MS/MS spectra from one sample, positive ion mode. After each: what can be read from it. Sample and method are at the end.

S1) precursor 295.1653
93.0699/39 "C7H9+", 124.0760/42 "C7H10NO+", 177.1025/86 "C10H13N2O+", 189.0910/35 "C12H13O2+", 201.1024/33 "C12H13N2O+ (C3H10O3 lost)", 217.0972/51 "C12H13N2O2+ (C3H10O2 lost)", 219.1132/34 "C12H15N2O2+ (C3H8O2 lost)", 221.0933/161,
231.1124/30 "C13H15N2O2+ (C2H8O2 lost)", 235.1092/110, 245.1292/51 "C14H17N2O2+ (CH6O2 lost)", 249.1254/39, 249.1601/79 "C14H21N2O2+ (CH2O2 lost)", 250.1073/32 "C13H16NO4+ (C2H7N lost)", 251.1391/96 "C13H19N2O3+ (C2H4O lost)", 259.1063/36,
263.1039/87, 263.1383/48 "C14H19N2O3+ (CH4O lost)", 277.1185/202, 277.1544/106 "C15H21N2O3+ (H2O lost)", 278.1029/37, 295.1667/999 "C15H23N2O4+ (precursor)"
Call: Best ion formula, uncertain: C15H23N2O4+. Another ion of the same compound would help confirm this. Confidence 0.85. It comes off at 189 s.

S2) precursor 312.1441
127.0392/279 "C6H7O3+", 138.0915/399 "C8H12NO+", 164.0709/158 "C9H10NO2+", 190.0863/115 "C11H12NO2+", 205.1230/156 "C13H17O2+", 213.0754/126 "C10H13O5+ (C5H9NO lost)", 220.0969/183 "C12H14NO3+ (C3H8O3 lost)", 220.1336/115 "C13H18NO2+ (C2H4O4 lost)",
248.0931/151, 248.1292/152 "C14H18NO3+ (CH2O2 + H2O lost)", 266.1029/347 "C13H16NO5+ (C2H6O lost)", 266.1385/236 "C14H20NO4+ (CH2O2 lost)", 267.1362/123, 276.0871/146, 276.1224/215 "C15H18NO4+ (2 H2O lost)", 280.1549/154,
294.0974/600, 294.1357/354, 294.1699/247, 294.2065/152, 295.1288/207, 312.1468/999 "C15H22NO6+ (precursor)"
Call: Likely formula C15H21NO6 ([M+H]+, ion C15H22NO6+). Confidence 0.76. It comes off at 190 s.

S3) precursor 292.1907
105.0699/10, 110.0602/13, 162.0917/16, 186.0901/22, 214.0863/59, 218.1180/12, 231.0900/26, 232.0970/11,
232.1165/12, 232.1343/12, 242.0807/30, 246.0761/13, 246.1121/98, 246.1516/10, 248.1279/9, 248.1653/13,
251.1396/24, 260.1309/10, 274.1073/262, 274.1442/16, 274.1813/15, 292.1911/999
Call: Reads as calcium adduct ion (CaC11H30N3O3+). Confidence 0.53. It comes off at 191 s.

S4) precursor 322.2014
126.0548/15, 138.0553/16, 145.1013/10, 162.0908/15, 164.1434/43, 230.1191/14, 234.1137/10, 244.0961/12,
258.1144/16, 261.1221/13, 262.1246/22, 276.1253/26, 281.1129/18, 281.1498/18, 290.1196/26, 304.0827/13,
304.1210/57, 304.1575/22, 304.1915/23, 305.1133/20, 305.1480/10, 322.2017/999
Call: Best ion formula, uncertain: C18H28NO4+. It comes off at 192 s.

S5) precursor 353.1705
157.1016/14 "C12H13+", 173.0963/18 "C12H13O+", 187.1128/16 "C13H15O+", 201.0911/15 "C13H13O2+", 204.1030/15 "C12H14NO2+", 219.1135/162 "C12H15N2O2+", 229.0854/15 "C14H13O3+", 271.0981/14,
275.1361/14, 289.1118/24, 293.1109/16, 303.1324/18, 307.1251/26, 317.1067/24, 317.1476/18, 321.1097/38,
321.1448/26 "C16H21N2O5+ (CH4O lost)", 335.1219/73, 335.1603/77 "C17H23N2O5+ (H2O lost)", 336.1082/21, 336.1475/15, 353.1714/999 "C17H25N2O6+ (precursor)"
Call: Best ion formula, uncertain: C17H25N2O6+. This scan alone may not settle the call. Confidence 0.86. It comes off at 193 s.
Structure candidates for C17H24N2O6 [M+H]+, most likely first: CCn1c(=O)c(=O)n(CC(O)C(O)C(O)CO)c2cc(C)c(C)cc21, p=0.16 | COC(=O)CCN(CCOC(C)=O)c1cc(NC(C)=O)ccc1OC, p=0.05 | other, p=0.79

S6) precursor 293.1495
122.0601/24 "C7H8NO+", 124.0758/17 "C7H10NO+", 136.0757/32 "C8H10NO+", 138.0914/21 "C8H12NO+", 146.0601/23 "C9H8NO+", 206.1050/23 "C11H14N2O2+•", 216.1021/20 "C13H14NO2+ (C2H7NO2 lost)", 217.0973/53 "C12H13N2O2+ (C3H8O2 lost)",
233.0919/18 "C12H13N2O3+ (C3H8O lost)", 233.1303/35, 243.1133/46 "C14H15N2O2+ (CH6O2 lost)", 247.1100/21, 247.1451/33 "C14H19N2O2+ (CH2O2 lost)", 248.1278/16 "C14H18NO3+ (CH3NO lost)", 249.1607/16 "C14H21N2O2+ (CO2 lost)", 261.0873/25,
261.1237/85 "C14H17N2O3+ (CH4O lost)", 275.1044/94, 275.1388/164 "C15H19N2O3+ (H2O lost)", 276.0874/17, 276.1236/34 "C15H18NO4+ (NH3 lost)", 293.1506/999 "C15H21N2O4+ (precursor)"
Call: Likely formula C15H20N2O4 ([M+H]+, ion C15H21N2O4+). Confidence 0.70. It comes off at 194 s.

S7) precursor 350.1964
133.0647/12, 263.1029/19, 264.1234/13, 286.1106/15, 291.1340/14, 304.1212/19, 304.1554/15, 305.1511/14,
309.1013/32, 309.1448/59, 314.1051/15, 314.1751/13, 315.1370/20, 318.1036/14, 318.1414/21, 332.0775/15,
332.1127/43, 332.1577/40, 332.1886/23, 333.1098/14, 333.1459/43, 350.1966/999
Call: Best ion formula, uncertain: C19H28NO5+. This scan alone may not settle the call. It comes off at 197 s.

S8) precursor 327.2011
87.0441/38, 89.0598/999 "C4H9O2+", 107.0704/42 "C4H11O3+", 133.0859/567 "C6H13O3+", 161.0962/41 "C11H13O+", 175.0755/35, 175.1116/36, 177.0914/34,
177.1125/117 "C8H17O4+", 189.0909/34, 203.0708/34, 217.0858/51, 221.0813/36, 263.0935/47, 267.1351/36, 282.1338/50,
292.1182/38, 295.1291/58, 309.1007/52, 309.1451/75, 310.1263/97, 327.1983/312 "C14H31O8+ (precursor)"
Call: Tentatively heptaethylene glycol, OCCOCCOCCOCCOCCOCCOCCO or a related isomer (C14H30O8, [M+H]+). Confidence 0.69. It comes off at 199 s.
Structure candidates for C14H30O8 [M+H]+, most likely first: heptaethylene glycol, OCCOCCOCCOCCOCCOCCOCCO, p=0.14 | other, p=0.86

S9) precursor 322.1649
96.0808/11 "C6H10N+", 124.0757/10 "C7H10NO+", 164.1432/29 "C11H18N+", 230.1181/8 "C14H16NO2+ (C3H8O3 lost)", 230.1540/39 "C15H20NO+ (C2H4O4 lost)", 244.0976/13 "C14H14NO3+ (C3H10O2 lost)", 258.1122/11 "C15H16NO3+ (C2H8O2 lost)", 258.1490/17 "C16H20NO2+ (CH2O2 + H2O lost)",
272.0894/18, 276.0871/10, 276.1240/30 "C15H18NO4+ (C2H6O lost)", 276.1584/36, 281.1111/13, 281.1484/14, 286.1099/10, 290.1035/24,
304.1197/30, 304.1550/38 "C17H22NO4+ (H2O lost)", 304.1913/16, 305.1133/8, 305.1503/7, 322.1651/999 "C17H24NO5+ (precursor)"
Call: Likely formula C17H23NO5 ([M+H]+, ion C17H24NO5+). Confidence 0.88. It comes off at 199 s.

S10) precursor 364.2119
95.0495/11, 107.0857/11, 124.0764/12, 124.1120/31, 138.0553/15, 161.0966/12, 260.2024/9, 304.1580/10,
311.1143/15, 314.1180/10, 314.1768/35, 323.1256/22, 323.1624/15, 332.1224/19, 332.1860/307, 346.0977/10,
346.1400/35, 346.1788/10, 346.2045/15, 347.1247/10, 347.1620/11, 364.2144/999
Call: Neutral losses: CH4O to 332.1860. Tentative formulas, best first: C20H30NO5+ (score 0.81, explains 40%). If right, neutral C20H29NO5, [M+H]+. Assuming C20H30NO5+: main product ions: 332.1860 C19H26NO4+, 161.0966 C11H13O+, 138.0553 C7H8NO2+, 124.1120 C8H14N+. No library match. It comes off at 200 s.

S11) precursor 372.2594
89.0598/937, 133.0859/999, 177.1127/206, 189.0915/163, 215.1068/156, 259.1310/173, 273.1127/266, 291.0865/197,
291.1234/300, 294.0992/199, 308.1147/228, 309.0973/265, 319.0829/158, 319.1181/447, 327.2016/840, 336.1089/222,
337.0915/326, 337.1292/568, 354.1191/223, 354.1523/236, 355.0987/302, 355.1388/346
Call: Best ion formula, uncertain: C16H38NO8+. This scan alone may not settle the call. Much of the strong signal is not assigned to this ion. It comes off at 200 s.

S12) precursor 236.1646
84.0810/7 "C5H10N+", 105.0335/27 "C7H5O+", 148.1125/10 "C10H14N+ (C4H8O2 lost)", 162.0917/12 "C10H12NO+ (C4H10O lost)", 162.1284/13 "C11H16N+ (C3H6O2 lost)", 163.1357/30 "C11H17N+•", 176.0342/7, 176.0708/11,
176.1068/37 "C11H14NO+ (C3H8O lost)", 190.0869/13, 190.1219/19 "C12H16NO+ (C2H6O lost)", 190.1596/9 "C13H20N+ (CH2O2 lost)", 191.0822/10, 192.1021/8 "C11H14NO2+ (C3H8 lost)", 204.0657/8, 204.1025/30,
208.1339/8 "C12H18NO2+ (C2H4 lost)", 218.0795/21, 218.1180/47, 218.1535/18 "C14H20NO+ (H2O lost)", 222.0400/56, 236.1653/999 "C14H22NO2+ (precursor)"
Call: Likely formula C14H21NO2 ([M+H]+, ion C14H22NO2+). Confidence 0.82. It comes off at 202 s.

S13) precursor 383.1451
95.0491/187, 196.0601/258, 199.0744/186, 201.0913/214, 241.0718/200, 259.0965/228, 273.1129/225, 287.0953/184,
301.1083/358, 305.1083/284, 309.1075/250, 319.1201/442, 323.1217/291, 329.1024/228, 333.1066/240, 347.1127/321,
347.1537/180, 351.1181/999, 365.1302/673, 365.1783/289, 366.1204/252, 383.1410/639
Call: Neutral losses: CH4O to 351.1181. By mass alone: 95.0491 C6H7O+. Formula: undetermined. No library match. It comes off at 205 s.

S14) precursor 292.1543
99.0438/14 "C5H7O2+", 109.0646/13 "C7H9O+", 111.0440/12 "C6H7O2+", 190.0867/21 "C11H12NO2+", 204.1026/16 "C12H14NO2+ (C4H8O2 lost)", 214.1237/15 "C14H16NO+ (C2H6O3 lost)", 218.1180/19 "C13H16NO2+ (C3H6O2 lost)", 232.0973/16 "C13H14NO3+ (C3H8O lost)",
232.1339/23 "C14H18NO2+ (C2H4O2 lost)", 246.1127/27 "C14H16NO3+ (C2H6O lost)", 246.1500/18, 246.1846/13, 248.1646/15 "C15H22NO2+ (CO2 lost)", 251.1389/30, 257.1019/19, 260.1285/26 "C15H18NO3+ (CH4O lost)",
264.1238/18 "C14H18NO4+ (C2H4 lost)", 274.1047/40, 274.1450/67, 274.1803/22, 275.1135/29, 292.1548/999 "C16H22NO4+ (precursor)"
Call: Composition C16H22NO4+; not identified further. Confidence 0.98. It comes off at 205 s.
Structure candidates for C16H21NO4 [M+H]+, most likely first: 4-cyano-4-(3,4-dimethoxyphenyl)-5-methylhexanoic acid, COc1ccc(C(C#N)(CCC(=O)O)C(C)C)cc1OC, p=0.29 | other, p=0.71

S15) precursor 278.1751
100.0758/17 "C5H10NO+", 119.0857/14 "C9H11+", 124.0758/14 "C7H10NO+", 133.1016/14 "C10H13+", 162.0916/15 "C10H12NO+", 186.0896/12, 190.1223/14 "C12H16NO+ (C4H8O2 lost)", 204.1025/16 "C12H14NO2+ (C4H10O lost)",
204.1387/18 "C13H18NO+ (C3H6O2 lost)", 216.1020/14 "C13H14NO2+ (C3H10O lost)", 218.1182/23 "C13H16NO2+ (C3H8O lost)", 228.1017/14, 232.0979/20, 232.1339/21 "C14H18NO2+ (C2H6O lost)", 234.1494/18 "C14H20NO2+ (C2H4O lost)", 237.1239/18,
246.1123/72, 260.0917/58, 260.1292/78, 260.1639/42 "C16H22NO2+ (H2O lost)", 261.1250/12, 278.1754/999 "C16H24NO3+ (precursor)"
Call: Best ion formula, uncertain: C16H24NO3+. Confidence 0.84. It comes off at 206 s.

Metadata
Source given for the study: environmental samples
Instrument: Q Exactive
Extract: solid phase extraction (PPL), methanol
Method: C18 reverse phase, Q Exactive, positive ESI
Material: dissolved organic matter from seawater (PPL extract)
Project: Lab ETNP 2017 and 2018
Accession: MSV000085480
